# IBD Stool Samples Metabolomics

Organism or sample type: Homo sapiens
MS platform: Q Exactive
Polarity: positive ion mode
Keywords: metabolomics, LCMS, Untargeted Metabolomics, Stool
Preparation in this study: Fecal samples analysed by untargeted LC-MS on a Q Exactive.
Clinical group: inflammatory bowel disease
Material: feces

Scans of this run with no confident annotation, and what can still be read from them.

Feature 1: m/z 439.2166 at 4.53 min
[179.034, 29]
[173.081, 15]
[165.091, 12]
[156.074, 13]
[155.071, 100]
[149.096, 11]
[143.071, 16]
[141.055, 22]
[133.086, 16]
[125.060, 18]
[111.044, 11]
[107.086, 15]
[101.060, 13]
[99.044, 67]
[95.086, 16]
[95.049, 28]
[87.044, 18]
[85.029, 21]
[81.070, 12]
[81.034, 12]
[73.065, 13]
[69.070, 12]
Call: C19H35O11+; most likely C19H34O11 as [M+H]+. No structure assigned.
Peak assignments: m/z 69.070 C5H9+ | m/z 73.065 C4H9O+ | m/z 81.034 C5H5O+ | m/z 81.070 C6H9+ | m/z 85.029 C4H5O2+ | m/z 87.044 C4H7O2+ | m/z 95.049 C6H7O+ | m/z 95.086 C7H11+ | m/z 99.044 C5H7O2+ | m/z 101.060 C5H9O2+ | m/z 107.086 C8H11+ | m/z 111.044 C6H7O2+ | m/z 125.060 C7H9O2+ | m/z 133.086 C6H13O3+ | m/z 141.055 C7H9O3+ | m/z 143.071 C7H11O3+ | m/z 149.096 C10H13O+ | m/z 155.071 C8H11O3+ | m/z 165.091 C10H13O2+ | m/z 173.081 C8H13O4+ | m/z 179.034 C9H7O4+

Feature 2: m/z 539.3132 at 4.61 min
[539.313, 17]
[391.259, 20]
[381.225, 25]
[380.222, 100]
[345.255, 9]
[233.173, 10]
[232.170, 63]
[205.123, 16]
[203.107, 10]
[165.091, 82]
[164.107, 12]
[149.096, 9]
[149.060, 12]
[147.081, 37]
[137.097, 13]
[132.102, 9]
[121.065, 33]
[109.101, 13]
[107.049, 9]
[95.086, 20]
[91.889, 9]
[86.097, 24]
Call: Small ions: 165.091 C10H13O2+, 164.107 C10H14NO+, 149.096 C10H13O+, 137.097 C9H13O+, 132.102 C6H14NO2+, 121.065 C8H9O+, 109.101 C8H13+, 107.049 C7H7O+, 95.086 C7H11+, 86.097 C5H12N+. Commonly read as 86.097 (leucine or isoleucine immonium), though other structures fit. Formula candidates: C31H43N2O6+ (score 0.08, explains 88%).

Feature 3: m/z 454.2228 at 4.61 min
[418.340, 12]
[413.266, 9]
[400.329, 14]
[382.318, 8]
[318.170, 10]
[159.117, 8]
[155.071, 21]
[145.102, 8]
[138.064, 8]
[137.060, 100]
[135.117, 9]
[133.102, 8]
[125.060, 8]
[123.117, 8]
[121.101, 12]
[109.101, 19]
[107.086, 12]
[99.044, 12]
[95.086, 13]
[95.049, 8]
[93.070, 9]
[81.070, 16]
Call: Best ion formula, uncertain: C26H32NO6+.
Peak assignments: m/z 81.070 C6H9+ | m/z 93.070 C7H9+ | m/z 95.049 C6H7O+ | m/z 95.086 C7H11+ | m/z 99.044 C5H7O2+ | m/z 107.086 C8H11+ | m/z 109.101 C8H13+ | m/z 121.101 C9H13+ | m/z 123.117 C9H15+ | m/z 125.060 C7H9O2+ | m/z 133.102 C10H13+ | m/z 135.117 C10H15+ | m/z 137.060 C8H9O2+ | m/z 145.102 C11H13+ | m/z 155.071 C8H11O3+ | m/z 159.117 C12H15+ | m/z 318.170 C18H24NO4+

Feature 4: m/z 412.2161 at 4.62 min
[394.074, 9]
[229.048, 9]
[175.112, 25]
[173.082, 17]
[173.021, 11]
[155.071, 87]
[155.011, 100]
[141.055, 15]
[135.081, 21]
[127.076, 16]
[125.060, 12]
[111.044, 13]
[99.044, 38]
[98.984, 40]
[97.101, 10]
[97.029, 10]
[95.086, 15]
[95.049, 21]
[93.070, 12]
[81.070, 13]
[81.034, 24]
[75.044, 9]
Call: Small ions: 173.082 C8H13O4+, 155.071 C8H11O3+, 141.055 C7H9O3+, 135.081 C9H11O+, 127.076 C7H11O2+, 125.060 C7H9O2+, 111.044 C6H7O2+, 99.044 C5H7O2+, 97.101 C7H13+, 97.029 C5H5O2+, 95.086 C7H11+, 95.049 C6H7O+, 93.070 C7H9+, 81.070 C6H9+, 81.034 C5H5O+, 75.044 C3H7O2+.

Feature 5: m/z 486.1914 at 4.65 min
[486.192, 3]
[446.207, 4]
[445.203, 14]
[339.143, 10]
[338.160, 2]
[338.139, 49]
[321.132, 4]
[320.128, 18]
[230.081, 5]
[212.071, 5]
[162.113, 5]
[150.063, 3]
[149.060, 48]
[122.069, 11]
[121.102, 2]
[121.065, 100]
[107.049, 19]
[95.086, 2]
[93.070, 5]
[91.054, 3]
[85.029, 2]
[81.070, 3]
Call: Best ion formula, uncertain: C29H28NO6+.
Peak assignments: m/z 93.070 C7H9+ | m/z 107.049 C7H7O+ | m/z 121.065 C8H9O+ | m/z 149.060 C9H9O2+ | m/z 162.113 C7H16NO3+ | m/z 212.071 C13H10NO2+ | m/z 230.081 C13H12NO3+ | m/z 320.128 C20H18NO3+ | m/z 338.139 C20H20NO4+ | m/z 486.192 precursor
Candidates for C29H27NO6 [M+H]+, with the chance of each: COc1ccc(COC(=O)C2=C(C)NC3=C(C(=O)CCC3)C2c2coc3ccc(C)cc3c2=O)cc1, p=14% | other, p=86%

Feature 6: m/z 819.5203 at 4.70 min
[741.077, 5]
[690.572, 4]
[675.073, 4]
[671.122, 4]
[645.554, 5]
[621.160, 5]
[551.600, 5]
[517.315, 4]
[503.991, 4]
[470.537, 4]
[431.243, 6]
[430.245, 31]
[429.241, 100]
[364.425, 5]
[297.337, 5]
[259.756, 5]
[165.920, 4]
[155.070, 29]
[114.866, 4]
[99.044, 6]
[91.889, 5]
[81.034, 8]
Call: Small ions: 155.070 C8H11O3+, 99.044 C5H7O2+, 81.034 C5H5O+.

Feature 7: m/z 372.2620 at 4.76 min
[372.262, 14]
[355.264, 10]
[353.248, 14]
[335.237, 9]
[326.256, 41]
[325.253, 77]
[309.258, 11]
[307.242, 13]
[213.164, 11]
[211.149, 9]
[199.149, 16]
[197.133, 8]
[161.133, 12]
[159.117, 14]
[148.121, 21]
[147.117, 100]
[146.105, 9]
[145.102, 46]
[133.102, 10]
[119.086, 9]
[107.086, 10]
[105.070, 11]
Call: The ion is C24H35O3+. The selected precursor is its M+1 isotope peak.

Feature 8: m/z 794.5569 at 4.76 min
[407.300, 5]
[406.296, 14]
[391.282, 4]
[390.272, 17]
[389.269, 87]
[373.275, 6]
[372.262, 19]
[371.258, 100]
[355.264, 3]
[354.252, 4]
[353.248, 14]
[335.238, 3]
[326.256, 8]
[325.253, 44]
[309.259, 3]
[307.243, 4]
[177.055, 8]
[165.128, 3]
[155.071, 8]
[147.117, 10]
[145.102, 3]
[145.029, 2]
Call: Best ion formula, uncertain: C48H76NO8+. Another ion of the same compound would help confirm this.
Peak assignments: m/z 147.117 C11H15+ | m/z 155.071 C8H11O3+ | m/z 177.055 C10H9O3+ | m/z 325.253 C23H33O+ | m/z 353.248 C24H33O2+ | m/z 371.258 C24H35O3+ | m/z 373.275 C24H37O3+ | m/z 389.269 C24H37O4+ | m/z 406.296 C24H40NO4+

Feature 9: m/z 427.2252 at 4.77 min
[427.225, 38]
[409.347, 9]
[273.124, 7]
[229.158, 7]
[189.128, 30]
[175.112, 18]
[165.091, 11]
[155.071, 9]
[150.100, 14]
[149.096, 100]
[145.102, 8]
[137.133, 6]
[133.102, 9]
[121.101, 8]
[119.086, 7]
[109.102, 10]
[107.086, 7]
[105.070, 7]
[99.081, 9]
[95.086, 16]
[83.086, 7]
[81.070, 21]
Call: C24H36KO4+; most likely C24H36O4 as [M+K]+. No structure assigned. Another ion of the same compound would help confirm this.
Peak assignments: m/z 81.070 C6H9+ | m/z 83.086 C6H11+ | m/z 95.086 C7H11+ | m/z 99.081 C6H11O+ | m/z 105.070 C8H9+ | m/z 107.086 C8H11+ | m/z 109.102 C8H13+ | m/z 119.086 C9H11+ | m/z 121.101 C9H13+ | m/z 133.102 C10H13+ | m/z 137.133 C10H17+ | m/z 145.102 C11H13+ | m/z 149.096 C10H13O+ | m/z 155.071 C8H11O3+ | m/z 165.091 C10H13O2+ | m/z 175.112 C12H15O+ | m/z 189.128 C13H17O+ | m/z 229.158 C16H21O+ | m/z 427.225 precursor

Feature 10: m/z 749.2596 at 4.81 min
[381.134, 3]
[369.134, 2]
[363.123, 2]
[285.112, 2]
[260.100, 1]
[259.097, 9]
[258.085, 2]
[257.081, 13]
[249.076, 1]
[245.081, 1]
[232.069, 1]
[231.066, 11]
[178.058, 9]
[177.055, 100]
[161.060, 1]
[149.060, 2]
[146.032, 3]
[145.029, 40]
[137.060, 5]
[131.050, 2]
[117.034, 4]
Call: Best ion formula, uncertain: C43H41O12+.
Peak assignments: m/z 137.060 C8H9O2+ | m/z 145.029 C9H5O2+ | m/z 177.055 C10H9O3+ | m/z 231.066 C13H11O4+ | m/z 257.081 C15H13O4+ | m/z 259.097 C15H15O4+

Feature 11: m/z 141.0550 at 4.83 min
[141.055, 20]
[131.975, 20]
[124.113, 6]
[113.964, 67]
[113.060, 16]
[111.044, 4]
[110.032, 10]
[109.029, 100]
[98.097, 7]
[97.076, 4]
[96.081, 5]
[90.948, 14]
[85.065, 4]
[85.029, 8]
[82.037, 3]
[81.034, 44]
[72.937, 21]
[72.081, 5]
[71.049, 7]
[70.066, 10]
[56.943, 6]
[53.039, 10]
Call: Losses from the precursor: CO to 113.060, CH4O to 109.029, C2H4O2 to 81.034. Small ions: 113.060 C6H9O2+, 109.029 C6H5O2+, 85.029 C4H5O2+, 81.034 C5H5O+, 71.049 C4H7O+, 53.039 C4H5+.

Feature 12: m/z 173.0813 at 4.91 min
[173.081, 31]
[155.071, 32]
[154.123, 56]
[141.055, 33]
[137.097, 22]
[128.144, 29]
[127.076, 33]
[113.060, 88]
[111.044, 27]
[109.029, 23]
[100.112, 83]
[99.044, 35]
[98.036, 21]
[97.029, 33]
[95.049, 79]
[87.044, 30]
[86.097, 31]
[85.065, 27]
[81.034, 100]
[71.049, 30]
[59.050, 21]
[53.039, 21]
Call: Losses from the precursor: H2O to 155.071, CH4O to 141.055, CH2O2 to 127.076, C2H4O2 to 113.060. Small ions: 155.071 C8H11O3+, 141.055 C7H9O3+, 127.076 C7H11O2+, 113.060 C6H9O2+, 111.044 C6H7O2+, 99.044 C5H7O2+, 97.029 C5H5O2+, 95.049 C6H7O+, 87.044 C4H7O2+, 85.065 C5H9O+, 81.034 C5H5O+, 71.049 C4H7O+, 59.050 C3H7O+, 53.039 C4H5+.

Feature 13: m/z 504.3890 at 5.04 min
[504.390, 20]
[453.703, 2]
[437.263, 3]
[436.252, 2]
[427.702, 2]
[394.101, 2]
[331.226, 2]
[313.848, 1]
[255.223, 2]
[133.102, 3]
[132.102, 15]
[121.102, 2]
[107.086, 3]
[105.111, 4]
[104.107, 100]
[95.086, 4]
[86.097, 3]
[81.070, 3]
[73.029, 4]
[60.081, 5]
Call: Best ion formula, uncertain: C27H54NO7+. Another ion of the same compound would help confirm this.
Peak assignments: m/z 60.081 C3H10N+ | m/z 104.107 C5H14NO+ | m/z 132.102 C6H14NO2+ | m/z 504.390 precursor

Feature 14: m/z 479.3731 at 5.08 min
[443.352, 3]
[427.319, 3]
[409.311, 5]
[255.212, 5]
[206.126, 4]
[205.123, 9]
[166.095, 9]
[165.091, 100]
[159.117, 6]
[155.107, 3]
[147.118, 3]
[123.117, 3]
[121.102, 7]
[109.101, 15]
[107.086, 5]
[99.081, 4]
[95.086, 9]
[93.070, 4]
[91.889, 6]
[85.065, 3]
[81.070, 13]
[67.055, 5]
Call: Tentatively Cc1c(C)c2c(c(C)c1O)CCC(C)(CCCC(C)CCCC(C)(O)CCC(O)C(C)(C)O)O2 or a related isomer (C29H50O5, [M+H]+). Class: Prenol lipids.
Peak assignments: m/z 67.055 C5H7+ | m/z 81.070 C6H9+ | m/z 93.070 C7H9+ | m/z 95.086 C7H11+ | m/z 99.081 C6H11O+ | m/z 107.086 C8H11+ | m/z 109.101 C8H13+ | m/z 121.102 C9H13+ | m/z 159.117 C12H15+ | m/z 165.091 C10H13O2+ | m/z 205.123 C13H17O2+ | m/z 255.212 C19H27+ | m/z 409.311 C28H41O2+ (CH10O3 lost)
Candidates for C29H50O5 [M+H]+, with the chance of each: Cc1c(C)c2c(c(C)c1O)CCC(C)(CCCC(C)CCCC(C)(O)CCC(O)C(C)(C)O)O2, p=18% | CCC(O)C(O)CCC(C)(O)CCCC(C)CCCC1(C)CCc2c(C)c(O)c(C)c(C)c2O1, p=4% | Cc1c(C)c2c(c(C)c1O)CCC(C)(CCCC(CO)CCCC(CO)CCCC(C)CO)O2, p=4% | other, p=74%

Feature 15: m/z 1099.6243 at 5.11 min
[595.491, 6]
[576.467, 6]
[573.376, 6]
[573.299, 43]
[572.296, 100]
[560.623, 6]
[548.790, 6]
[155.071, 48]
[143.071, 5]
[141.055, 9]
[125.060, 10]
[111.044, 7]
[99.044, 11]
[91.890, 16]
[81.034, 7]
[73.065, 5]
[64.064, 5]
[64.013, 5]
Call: Small ions: 155.071 C8H11O3+, 143.071 C7H11O3+, 141.055 C7H9O3+, 125.060 C7H9O2+, 111.044 C6H7O2+, 99.044 C5H7O2+, 81.034 C5H5O+, 73.065 C4H9O+.
